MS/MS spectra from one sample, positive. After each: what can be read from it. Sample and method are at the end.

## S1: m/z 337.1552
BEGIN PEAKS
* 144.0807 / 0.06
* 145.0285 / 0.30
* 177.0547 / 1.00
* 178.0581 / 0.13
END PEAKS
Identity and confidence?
Likely COc1cc(C=CC(=O)NCCc2c[nH]c3ccccc23)ccc1O (C20H20N2O3, [M+H]+). RT = 3.7 min.
Chance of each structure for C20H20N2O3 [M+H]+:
COc1cc(C=CC(=O)NCCc2c[nH]c3ccccc23)ccc1O (0.76)
other (0.24)
Peaks:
144.0807 C10H10N+
145.0285 C9H5O2+
177.0547 C10H9O3+ feruloyl acylium

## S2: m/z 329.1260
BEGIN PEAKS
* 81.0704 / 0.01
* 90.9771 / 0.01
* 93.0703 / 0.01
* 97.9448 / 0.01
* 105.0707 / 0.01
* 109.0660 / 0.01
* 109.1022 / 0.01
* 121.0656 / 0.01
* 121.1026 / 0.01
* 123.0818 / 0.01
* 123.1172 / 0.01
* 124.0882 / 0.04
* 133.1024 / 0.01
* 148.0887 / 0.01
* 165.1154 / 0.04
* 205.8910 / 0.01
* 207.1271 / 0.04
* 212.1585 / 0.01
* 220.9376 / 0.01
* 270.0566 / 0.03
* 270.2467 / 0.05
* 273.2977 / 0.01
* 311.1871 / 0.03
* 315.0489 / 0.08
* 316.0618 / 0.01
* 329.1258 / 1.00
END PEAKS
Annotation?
Ion formula C19H18N2NaO2+; adduct and structure open. This ion alone may not settle the call. RT = 3.7 min

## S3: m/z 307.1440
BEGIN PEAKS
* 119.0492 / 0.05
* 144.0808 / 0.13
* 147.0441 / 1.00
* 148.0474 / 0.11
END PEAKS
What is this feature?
[M+H]+ of C19H18N2O2; best candidate, uncertain: O=C(C=Cc1ccc(O)cc1)NCCc1c[nH]c2ccccc12. Likely class: Indoles and derivatives. RT = 3.7 min.
Chance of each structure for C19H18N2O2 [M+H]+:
O=C(C=Cc1ccc(O)cc1)NCCc1c[nH]c2ccccc12 (0.56)
O=C(C=Cc1ccc(O)cc1)NCCc1cc2ccccc2[nH]1 (0.03)
other (0.41)
Peaks:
119.0492 C8H7O+
144.0808 C10H10N+
147.0441 C9H7O2+

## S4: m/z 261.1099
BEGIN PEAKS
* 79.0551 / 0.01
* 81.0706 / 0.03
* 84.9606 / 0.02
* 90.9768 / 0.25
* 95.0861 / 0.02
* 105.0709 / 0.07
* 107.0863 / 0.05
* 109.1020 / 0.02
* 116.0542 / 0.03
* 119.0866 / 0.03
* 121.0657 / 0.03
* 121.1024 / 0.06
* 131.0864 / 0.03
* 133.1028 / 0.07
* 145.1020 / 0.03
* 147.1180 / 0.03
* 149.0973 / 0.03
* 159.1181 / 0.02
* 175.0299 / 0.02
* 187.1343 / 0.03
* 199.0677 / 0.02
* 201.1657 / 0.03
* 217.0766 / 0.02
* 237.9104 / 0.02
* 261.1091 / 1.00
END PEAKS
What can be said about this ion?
Tentative composition C13H18NaO4+. This ion alone may not settle the call. RT = 3.8 min

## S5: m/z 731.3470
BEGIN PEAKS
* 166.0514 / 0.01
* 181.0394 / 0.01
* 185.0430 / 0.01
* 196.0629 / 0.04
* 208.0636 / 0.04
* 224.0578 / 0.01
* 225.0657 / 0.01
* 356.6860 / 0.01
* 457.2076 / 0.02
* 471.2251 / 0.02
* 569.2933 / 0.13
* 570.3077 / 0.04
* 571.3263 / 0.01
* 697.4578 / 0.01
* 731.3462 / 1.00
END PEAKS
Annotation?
Tentative composition C33H56NaO16+. This ion alone may not settle the call. RT = 3.7 min.
Peaks:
185.0430 C6H10NaO5+
457.2076 C22H33O10+
471.2251 C23H35O10+
569.2933 C27H46NaO11+
731.3462 precursor

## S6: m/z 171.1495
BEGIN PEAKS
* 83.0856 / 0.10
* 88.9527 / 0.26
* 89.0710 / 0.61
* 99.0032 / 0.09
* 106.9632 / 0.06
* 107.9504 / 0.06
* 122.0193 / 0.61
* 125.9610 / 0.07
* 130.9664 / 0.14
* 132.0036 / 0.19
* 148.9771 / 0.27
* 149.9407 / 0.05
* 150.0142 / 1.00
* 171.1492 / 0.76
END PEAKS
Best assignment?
Tentative composition C9H19N2O+. This spectrum alone may not be enough to confirm it. Much of the strong signal is not assigned to this ion. RT = 3.7 min

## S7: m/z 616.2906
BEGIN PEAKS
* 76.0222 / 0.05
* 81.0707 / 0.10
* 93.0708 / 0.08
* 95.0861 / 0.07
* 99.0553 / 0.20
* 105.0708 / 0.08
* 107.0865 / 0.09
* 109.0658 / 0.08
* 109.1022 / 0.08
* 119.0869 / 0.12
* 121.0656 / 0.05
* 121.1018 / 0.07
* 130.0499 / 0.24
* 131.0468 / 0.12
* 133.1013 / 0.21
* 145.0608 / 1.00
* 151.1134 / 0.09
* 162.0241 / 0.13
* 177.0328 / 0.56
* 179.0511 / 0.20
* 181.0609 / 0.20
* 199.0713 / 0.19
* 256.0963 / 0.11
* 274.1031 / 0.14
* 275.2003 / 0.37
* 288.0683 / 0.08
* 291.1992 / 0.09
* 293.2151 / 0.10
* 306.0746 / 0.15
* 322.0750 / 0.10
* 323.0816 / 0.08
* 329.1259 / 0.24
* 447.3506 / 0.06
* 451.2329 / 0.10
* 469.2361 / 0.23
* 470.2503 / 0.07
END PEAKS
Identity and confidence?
Small ions: 130.0499 C5H8NO3+, 109.1022 C8H13+, 109.0658 C7H9O+, 107.0865 C8H11+, 105.0708 C8H9+, 99.0553 C4H7N2O+, 95.0861 C7H11+, 93.0708 C7H9+, 81.0707 C6H9+. RT = 3.7 min

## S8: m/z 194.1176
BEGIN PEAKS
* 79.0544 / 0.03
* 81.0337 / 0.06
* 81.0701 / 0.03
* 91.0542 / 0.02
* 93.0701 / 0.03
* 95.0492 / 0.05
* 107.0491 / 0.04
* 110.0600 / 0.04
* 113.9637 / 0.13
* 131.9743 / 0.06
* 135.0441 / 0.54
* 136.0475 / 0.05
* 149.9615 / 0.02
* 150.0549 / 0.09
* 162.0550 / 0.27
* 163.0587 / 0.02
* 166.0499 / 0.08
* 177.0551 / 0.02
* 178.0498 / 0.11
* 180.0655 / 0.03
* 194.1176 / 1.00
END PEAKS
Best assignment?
C11H16NO2+; most likely C11H15NO2 as [M+H]+. No structure assigned. RT = 3.8 min.
Peaks:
79.0544 C6H7+
81.0337 C5H5O+
81.0701 C6H9+
91.0542 C7H7+
93.0701 C7H9+
95.0492 C6H7O+
107.0491 C7H7O+
110.0600 C6H8NO+
135.0441 C8H7O2+
150.0549 C8H8NO2+
194.1176 precursor

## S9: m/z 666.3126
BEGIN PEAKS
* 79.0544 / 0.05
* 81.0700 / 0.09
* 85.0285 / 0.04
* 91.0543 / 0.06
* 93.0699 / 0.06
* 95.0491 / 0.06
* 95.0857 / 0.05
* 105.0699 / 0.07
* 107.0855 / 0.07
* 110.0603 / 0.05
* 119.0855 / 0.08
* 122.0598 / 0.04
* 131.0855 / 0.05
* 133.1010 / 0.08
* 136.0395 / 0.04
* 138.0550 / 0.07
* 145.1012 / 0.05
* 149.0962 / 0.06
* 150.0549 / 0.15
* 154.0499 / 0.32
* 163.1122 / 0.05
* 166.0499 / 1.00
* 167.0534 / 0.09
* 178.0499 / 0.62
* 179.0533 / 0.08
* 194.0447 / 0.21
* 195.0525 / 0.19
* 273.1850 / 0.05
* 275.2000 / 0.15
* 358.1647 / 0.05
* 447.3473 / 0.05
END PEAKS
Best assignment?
Small ions: 131.0855 C10H11+, 119.0855 C9H11+, 107.0855 C8H11+, 105.0699 C8H9+, 93.0699 C7H9+, 91.0543 C7H7+, 81.0700 C6H9+, 79.0544 C6H7+. RT = 3.8 min

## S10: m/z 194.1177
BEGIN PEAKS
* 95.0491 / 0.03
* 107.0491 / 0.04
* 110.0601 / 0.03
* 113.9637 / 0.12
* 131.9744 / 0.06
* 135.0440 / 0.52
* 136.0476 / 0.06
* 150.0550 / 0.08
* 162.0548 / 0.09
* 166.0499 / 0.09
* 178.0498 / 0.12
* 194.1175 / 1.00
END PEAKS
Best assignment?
C11H16NO2+; most likely C11H15NO2 as [M+H]+. No structure assigned. RT = 3.7 min.
Peaks:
95.0491 C6H7O+
107.0491 C7H7O+
110.0601 C6H8NO+
135.0440 C8H7O2+
150.0550 C8H8NO2+
194.1175 precursor

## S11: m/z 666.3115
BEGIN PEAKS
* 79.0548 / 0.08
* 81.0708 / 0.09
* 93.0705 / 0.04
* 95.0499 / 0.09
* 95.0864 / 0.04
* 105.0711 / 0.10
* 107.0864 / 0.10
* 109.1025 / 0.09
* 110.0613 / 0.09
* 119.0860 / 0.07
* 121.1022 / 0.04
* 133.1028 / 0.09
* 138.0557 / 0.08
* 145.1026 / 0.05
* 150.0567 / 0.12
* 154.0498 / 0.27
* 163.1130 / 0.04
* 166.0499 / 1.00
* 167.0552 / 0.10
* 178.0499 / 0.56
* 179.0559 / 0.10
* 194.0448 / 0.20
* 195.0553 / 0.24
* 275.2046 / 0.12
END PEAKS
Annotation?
Small ions: 138.0557 C7H8NO2+, 119.0860 C9H11+, 107.0864 C8H11+, 95.0499 C6H7O+, 81.0708 C6H9+, 79.0548 C6H7+. RT = 3.7 min

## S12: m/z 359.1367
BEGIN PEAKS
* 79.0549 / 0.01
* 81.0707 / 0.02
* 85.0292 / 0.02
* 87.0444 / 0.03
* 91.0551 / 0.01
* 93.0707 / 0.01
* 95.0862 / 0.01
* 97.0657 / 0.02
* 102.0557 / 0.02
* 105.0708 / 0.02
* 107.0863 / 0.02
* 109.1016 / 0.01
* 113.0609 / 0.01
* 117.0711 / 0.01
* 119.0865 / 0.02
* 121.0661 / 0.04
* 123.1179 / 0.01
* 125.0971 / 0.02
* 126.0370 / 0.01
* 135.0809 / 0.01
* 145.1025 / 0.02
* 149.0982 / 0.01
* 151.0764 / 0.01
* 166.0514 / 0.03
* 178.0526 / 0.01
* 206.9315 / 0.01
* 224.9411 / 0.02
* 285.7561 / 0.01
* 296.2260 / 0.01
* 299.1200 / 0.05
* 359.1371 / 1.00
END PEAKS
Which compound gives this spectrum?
Ion formula C20H20N2NaO3+; adduct and structure open. This ion alone may not settle the call. RT = 3.8 min.
Peaks:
79.0549 C6H7+
81.0707 C6H9+
85.0292 C4H5O2+
87.0444 C4H7O2+
91.0551 C7H7+
93.0707 C7H9+
95.0862 C7H11+
97.0657 C6H9O+
102.0557 C4H8NO2+
105.0708 C8H9+
107.0863 C8H11+
109.1016 C8H13+
119.0865 C9H11+
125.0971 C8H13O+
135.0809 C9H11O+
151.0764 C9H11O2+
359.1371 precursor

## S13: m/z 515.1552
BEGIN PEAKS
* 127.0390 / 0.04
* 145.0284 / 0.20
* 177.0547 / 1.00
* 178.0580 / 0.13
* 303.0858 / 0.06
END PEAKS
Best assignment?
C26H27O11+; most likely C26H26O11 as [M+H]+. No structure assigned. Likely class: Cinnamic acids and derivatives. RT = 3.7 min.
Chance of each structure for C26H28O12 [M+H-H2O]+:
COc1cc(C=CC(=O)OC2C(O)C(O)C(O)C(OC(=O)C=Cc3ccc(O)c(OC)c3)C2O)ccc1O (0.09)
COc1cc(C=CC(=O)OC2C(O)C(O)C(OC(=O)C=Cc3ccc(O)c(OC)c3)C(O)C2O)ccc1O (0.06)
other (0.85)
Peaks:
127.0390 C6H7O3+
145.0284 C9H5O2+
177.0547 C10H9O3+
303.0858 C16H15O6+

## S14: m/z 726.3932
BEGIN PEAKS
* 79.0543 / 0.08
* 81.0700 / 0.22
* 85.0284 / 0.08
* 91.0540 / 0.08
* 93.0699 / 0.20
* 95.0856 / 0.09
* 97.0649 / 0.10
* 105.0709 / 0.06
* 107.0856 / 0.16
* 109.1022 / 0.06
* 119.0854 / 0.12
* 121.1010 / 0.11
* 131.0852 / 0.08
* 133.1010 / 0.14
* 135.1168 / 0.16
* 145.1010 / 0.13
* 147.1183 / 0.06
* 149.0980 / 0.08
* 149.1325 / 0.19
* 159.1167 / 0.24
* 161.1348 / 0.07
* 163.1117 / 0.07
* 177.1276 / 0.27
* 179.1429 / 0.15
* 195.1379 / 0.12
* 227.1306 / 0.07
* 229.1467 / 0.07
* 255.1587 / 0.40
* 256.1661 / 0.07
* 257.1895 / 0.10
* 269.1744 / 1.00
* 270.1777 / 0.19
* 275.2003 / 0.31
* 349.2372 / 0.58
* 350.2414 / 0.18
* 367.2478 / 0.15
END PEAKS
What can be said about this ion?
Tentative composition C33H60NO16+. RT = 3.7 min.
Peaks:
79.0543 C6H7+
81.0700 C6H9+
85.0284 C4H5O2+
91.0540 C7H7+
93.0699 C7H9+
95.0856 C7H11+
97.0649 C6H9O+
105.0709 C8H9+
107.0856 C8H11+
119.0854 C9H11+
131.0852 C10H11+
135.1168 C10H15+
145.1010 C11H13+
149.1325 C11H17+
159.1167 C12H15+
163.1117 C11H15O+
177.1276 C12H17O+
179.1429 C12H19O+
195.1379 C12H19O2+
255.1587 C14H23O4+
257.1895 C18H25O+
269.1744 C15H25O4+
275.2003 C18H27O2+
349.2372 C21H33O4+
367.2478 C21H35O5+

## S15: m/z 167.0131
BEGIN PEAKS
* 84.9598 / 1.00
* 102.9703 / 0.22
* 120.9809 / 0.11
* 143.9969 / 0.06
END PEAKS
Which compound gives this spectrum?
Likely inorganic or metal-containing ion. RT = 3.7 min

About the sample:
Organism or sample type: Zea mays with Bacillus subtilis
MS platform: Q-Exactive
Preparation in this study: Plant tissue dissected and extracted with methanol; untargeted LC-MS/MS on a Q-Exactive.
Material: corn plant tissue
Treatment: Bacillus subtilis inoculation
Extract: methanol
Data set: Corn-Bacillus Interaction V
